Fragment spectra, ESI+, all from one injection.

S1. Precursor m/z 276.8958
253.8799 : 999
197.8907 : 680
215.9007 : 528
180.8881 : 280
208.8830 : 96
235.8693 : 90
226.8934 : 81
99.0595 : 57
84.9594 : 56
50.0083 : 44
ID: Likely inorganic or metal-containing ion. Confidence 0.80. Retention 0.1 min.

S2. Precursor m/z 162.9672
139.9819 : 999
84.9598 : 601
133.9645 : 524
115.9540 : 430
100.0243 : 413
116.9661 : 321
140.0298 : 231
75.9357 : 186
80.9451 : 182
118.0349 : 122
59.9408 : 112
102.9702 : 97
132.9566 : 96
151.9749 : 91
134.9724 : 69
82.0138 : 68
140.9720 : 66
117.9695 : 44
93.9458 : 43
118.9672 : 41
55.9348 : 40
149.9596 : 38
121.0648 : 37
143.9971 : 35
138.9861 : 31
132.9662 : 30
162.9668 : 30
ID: Likely inorganic or metal-containing ion. Confidence 0.80. Retention 0.3 min.

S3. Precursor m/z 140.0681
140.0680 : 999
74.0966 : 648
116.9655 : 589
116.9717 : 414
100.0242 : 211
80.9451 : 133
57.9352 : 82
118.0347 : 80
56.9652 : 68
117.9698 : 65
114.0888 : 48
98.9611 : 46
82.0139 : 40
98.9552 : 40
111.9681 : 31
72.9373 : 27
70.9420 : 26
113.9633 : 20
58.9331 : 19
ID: Tentative composition C5H11NNaO2+. This ion alone may not settle the call. Much of the strong signal is not assigned to this ion. Retention 0.2 min.

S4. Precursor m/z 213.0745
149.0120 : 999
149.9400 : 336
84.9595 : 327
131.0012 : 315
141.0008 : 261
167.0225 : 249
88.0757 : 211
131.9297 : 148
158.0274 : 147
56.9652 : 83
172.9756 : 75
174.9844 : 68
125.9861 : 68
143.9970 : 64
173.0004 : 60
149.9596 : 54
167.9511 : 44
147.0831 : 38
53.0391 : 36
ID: Ion C6H14KN4O2+, likely [M+K]+ of C6H14N4O2; structure open. This ion alone may not settle the call. Confidence 0.75. Retention 0.3 min.
Peaks: 88.0757 C4H10NO+; 131.0012 C5H4KN2+ loss of CH10N2O2; 149.0120 C5H6KN2O+ loss of CH8N2O; 167.0225 C5H8KN2O2+ loss of CH6N2

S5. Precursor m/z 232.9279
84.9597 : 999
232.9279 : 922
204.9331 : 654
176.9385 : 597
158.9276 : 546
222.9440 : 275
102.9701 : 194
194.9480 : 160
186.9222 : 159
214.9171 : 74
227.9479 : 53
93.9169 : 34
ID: Likely inorganic or metal-containing ion. Confidence 0.80. Retention 0.1 min.

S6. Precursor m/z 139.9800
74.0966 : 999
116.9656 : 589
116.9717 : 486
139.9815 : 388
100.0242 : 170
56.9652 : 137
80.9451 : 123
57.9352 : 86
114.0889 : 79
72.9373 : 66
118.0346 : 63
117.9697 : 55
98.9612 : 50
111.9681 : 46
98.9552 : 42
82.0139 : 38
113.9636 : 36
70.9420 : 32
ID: Likely inorganic or metal-containing ion. Confidence 0.80. Retention 0.2 min.

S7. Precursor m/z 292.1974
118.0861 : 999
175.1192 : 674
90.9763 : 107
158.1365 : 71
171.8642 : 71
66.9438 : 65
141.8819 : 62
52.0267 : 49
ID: No confident formula. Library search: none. Retention 0.3 min.

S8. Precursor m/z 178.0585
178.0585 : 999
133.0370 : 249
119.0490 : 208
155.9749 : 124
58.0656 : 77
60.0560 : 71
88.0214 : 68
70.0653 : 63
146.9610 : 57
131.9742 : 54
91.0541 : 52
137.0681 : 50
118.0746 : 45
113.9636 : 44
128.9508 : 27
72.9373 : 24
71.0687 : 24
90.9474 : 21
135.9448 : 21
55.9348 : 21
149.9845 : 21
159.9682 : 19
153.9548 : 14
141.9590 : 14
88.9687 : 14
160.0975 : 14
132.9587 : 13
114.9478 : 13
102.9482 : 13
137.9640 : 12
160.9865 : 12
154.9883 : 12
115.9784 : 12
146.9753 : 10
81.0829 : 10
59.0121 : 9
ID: Composition C6H9N3NaO2+; not identified further. A better scan would help confirm this. Retention 0.3 min.

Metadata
Source given for the study: food fermentation metagenome
Instrument: Q Exactive
Preparation in this study: Cultures extracted with solvent; analysed by C18 reversed-phase UHPLC on a Thermo Q Exactive in positive mode.
Sample: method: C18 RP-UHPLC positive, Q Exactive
Study: cheese cultures - Jan 2018
Keywords: cheese, bacteria, fungi, untargeted
